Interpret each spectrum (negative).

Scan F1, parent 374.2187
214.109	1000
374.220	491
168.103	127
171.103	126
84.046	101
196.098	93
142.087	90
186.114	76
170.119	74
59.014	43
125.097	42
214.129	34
Candidate ion formulas, none certain: C18H32NO7- (score 0.86, explains 82%). Assuming C18H32NO7-: main product ions: 214.109 C10H16NO4-, 196.098 C10H14NO3-, 186.114 C9H16NO3-, 171.103 C9H15O3-, 170.119 C9H16NO2-, 168.103 C9H14NO2-, 142.087 C7H12NO2-, 125.097 C8H13O-, 84.046 C4H6NO-, 59.014 C2H3O2-. Energy setting: 27.5.

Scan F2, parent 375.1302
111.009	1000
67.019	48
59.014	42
Ion C16H23O10-, likely [M-H]- of C16H24O10; structure open. Energy setting: 27.5.
Annotated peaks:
- 59.014 = C2H3O2-
- 67.019 = C4H3O-
- 111.009 = C5H3O3-

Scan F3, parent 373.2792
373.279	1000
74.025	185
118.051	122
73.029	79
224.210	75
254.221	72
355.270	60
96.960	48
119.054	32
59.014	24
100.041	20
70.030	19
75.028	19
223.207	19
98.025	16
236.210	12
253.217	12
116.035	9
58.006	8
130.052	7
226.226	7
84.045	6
Precursor loses H2O to 355.270. By mass alone: 118.051 C4H8NO3-, 100.041 C4H6NO2-, 98.025 C4H4NO2-, 74.025 C2H4NO2-, 73.029 C3H5O2-, 70.030 C3H4NO-, 59.014 C2H3O2-. Energy setting: 27.5.

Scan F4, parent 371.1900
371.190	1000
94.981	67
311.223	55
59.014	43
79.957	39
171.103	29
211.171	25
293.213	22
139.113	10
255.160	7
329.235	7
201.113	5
Best ion formula, uncertain: C19H31O5S-. Energy setting: 27.5.
Annotated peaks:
- 59.014 = C2H3O2-
- 94.981 = CH3O3S-
- 139.113 = C9H15O-
- 171.103 = C9H15O3-
- 201.113 = C10H17O4-
- 211.171 = C13H23O2-
- 255.160 = C14H23O4-
- 293.213 = C18H29O3-
- 311.223 = C18H31O4-
- 371.190 = C19H31O5S- (precursor)
Ranked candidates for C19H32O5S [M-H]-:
- CC1=CCC2C(C)(C)CCC3OC(C)(C)OCC1C32COS(C)(=O)=O (12%)
- COC1C(O)CCC(O)(CSC)C1(C(C)=O)C1(C)OC1CC=C(C)C (3%)
- none of these (85%)

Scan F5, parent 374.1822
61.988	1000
Best ion formula, uncertain: C17H28NO8-. Energy setting: 27.5.

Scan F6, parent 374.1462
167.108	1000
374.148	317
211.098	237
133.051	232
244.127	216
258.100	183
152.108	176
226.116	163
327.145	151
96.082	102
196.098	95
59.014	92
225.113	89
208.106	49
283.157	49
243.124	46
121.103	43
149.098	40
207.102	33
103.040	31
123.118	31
By mass alone: 152.108 C9H14NO-, 133.051 C5H9O4-, 96.082 C6H10N-, 59.014 C2H3O2-. Energy setting: 27.5.

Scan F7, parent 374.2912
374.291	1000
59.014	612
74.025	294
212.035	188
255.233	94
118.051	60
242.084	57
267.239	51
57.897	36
Best ion formula, uncertain: C20H40NO5-. Energy setting: 27.5.
Annotated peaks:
- 59.014 = C2H3O2-
- 74.025 = C2H4NO2-
- 118.051 = C4H8NO3-
- 255.233 = C16H31O2-
- 374.291 = C20H40NO5- (precursor)

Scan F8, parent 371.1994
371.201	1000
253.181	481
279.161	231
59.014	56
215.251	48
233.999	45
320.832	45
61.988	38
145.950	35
Best ion formula, uncertain: C20H32ClO4-. Energy setting: 27.5.
Annotated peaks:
- 59.014 = C2H3O2-
- 253.181 = C15H25O3-
- 279.161 = C16H23O4-
- 371.201 = C20H32ClO4- (precursor)

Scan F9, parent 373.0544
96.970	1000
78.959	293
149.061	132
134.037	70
Ion C11H18O12P-, likely [M-H]- of C11H19O12P; structure open. Energy setting: 27.5.
Annotated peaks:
- 78.959 = O3P-
- 96.970 = H2O4P-
- 149.061 = C9H9O2-

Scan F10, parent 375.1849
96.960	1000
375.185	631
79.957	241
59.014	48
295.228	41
Best ion formula, uncertain: C18H31O6S-. Energy setting: 27.5.
Annotated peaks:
- 59.014 = C2H3O2-
- 96.960 = HO4S-
- 295.228 = C18H31O3-
- 375.185 = C18H31O6S- (precursor)

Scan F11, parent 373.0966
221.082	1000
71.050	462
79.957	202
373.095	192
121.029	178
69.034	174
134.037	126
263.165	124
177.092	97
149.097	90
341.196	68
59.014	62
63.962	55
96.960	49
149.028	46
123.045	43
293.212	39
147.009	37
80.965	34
Candidate ion formulas, none certain: C16H21O8S- (score 0.81, explains 85%). Top candidate: [M-H]- of C16H22O8S. Assuming C16H21O8S-: assigned ions: 221.082 C12H13O4-, 177.092 C11H13O2-, 149.097 C10H13O-, 149.028 C5H9O3S-, 123.045 C7H7O2-, 121.029 C7H5O2-, 96.960 HO4S-, 71.050 C4H7O-, 69.034 C4H5O-, 59.014 C2H3O2-. Energy setting: 27.5.

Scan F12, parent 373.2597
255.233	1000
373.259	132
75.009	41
Ion C20H37O6-, likely [M-H]- of C20H38O6; structure open. Energy setting: 27.5.
Annotated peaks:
- 75.009 = C2H3O3-
- 255.233 = C16H31O2-
- 373.259 = C20H37O6- (precursor)

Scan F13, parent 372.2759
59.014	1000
Ion C20H38NO5-, likely [M-H]- of C20H39NO5; structure open. Energy setting: 27.5.
Annotated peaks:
- 59.014 = C2H3O2-

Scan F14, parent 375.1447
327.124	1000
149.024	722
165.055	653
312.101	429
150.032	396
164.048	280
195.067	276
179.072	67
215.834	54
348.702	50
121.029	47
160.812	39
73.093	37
Tentatively COc1cc(C(O)C(CO)Oc2ccc(C=CCO)cc2OC)ccc1O (C20H24O7, [M-H]-). Energy setting: 27.5.
Annotated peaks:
- 121.029 = C7H5O2-
- 149.024 = C8H5O3-
- 150.032 = C8H6O3-•
- 164.048 = C9H8O3-•
- 165.055 = C9H9O3-
- 179.072 = C10H11O3-
- 195.067 = C10H11O4-
- 312.101 = C18H16O5-•
- 327.124 = C19H19O5-
Ranked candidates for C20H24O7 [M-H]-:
- COc1cc(C(O)C(CO)Oc2ccc(C=CCO)cc2OC)ccc1O (51%)
- COc1cc(C=CCO)ccc1Oc1ccc(C(O)C(O)CO)cc1OC (5%)
- COc1cc(C(O)C(CO)Oc2cccc(OC)c2C=CCO)ccc1O (5%)
- none of these (39%)

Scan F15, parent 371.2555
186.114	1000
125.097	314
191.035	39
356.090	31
Candidate ion formulas, none certain: C19H35N2O5- (score 0.77, explains 71%). Top candidate: [M-H]- of C19H36N2O5. Assuming C19H35N2O5-: main product ions: 186.114 C9H16NO3-, 125.097 C8H13O-. Energy setting: 27.5.

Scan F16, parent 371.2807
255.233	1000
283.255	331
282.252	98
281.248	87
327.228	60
Ion C21H39O5-, likely [M-H]- of C21H40O5; structure open. Energy setting: 27.5.
Annotated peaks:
- 255.233 = C16H31O2-
- 281.248 = C18H33O2-

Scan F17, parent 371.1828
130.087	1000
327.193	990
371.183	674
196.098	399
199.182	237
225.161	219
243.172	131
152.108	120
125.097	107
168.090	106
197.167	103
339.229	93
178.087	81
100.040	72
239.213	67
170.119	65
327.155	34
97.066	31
Candidate ion formulas, none certain: C17H27N2O7- (score 0.44, explains 93%). Precursor loses CO2 to 327.193. By mass alone: 170.119 C9H16NO2-, 152.108 C9H14NO-, 130.087 C6H12NO2-, 125.097 C8H13O-, 100.040 C4H6NO2-. Energy setting: 27.5.

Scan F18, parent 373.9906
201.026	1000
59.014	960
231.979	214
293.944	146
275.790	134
By mass alone: 59.014 C2H3O2-. Energy setting: 27.5.

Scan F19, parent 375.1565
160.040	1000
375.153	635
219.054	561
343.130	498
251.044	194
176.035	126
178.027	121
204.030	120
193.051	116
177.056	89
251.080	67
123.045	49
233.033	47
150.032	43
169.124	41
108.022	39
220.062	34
Candidate ion formulas, none certain: C19H23N2O6- (score 0.78, explains 100%). Top candidate: [M-H]- of C19H24N2O6. Assuming C19H23N2O6-: peaks explained: 343.130 C18H19N2O5-, 204.030 C10H6NO4-, 193.051 C10H9O4-, 177.056 C10H9O3-, 176.035 C9H6NO3-, 169.124 C10H17O2-, 160.040 C9H6NO2-, 123.045 C7H7O2-. Precursor loses CH4O to 343.130. Energy setting: 27.5.

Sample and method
Study organism: Coptis chinensis
Instrument: Q Exactive
Study: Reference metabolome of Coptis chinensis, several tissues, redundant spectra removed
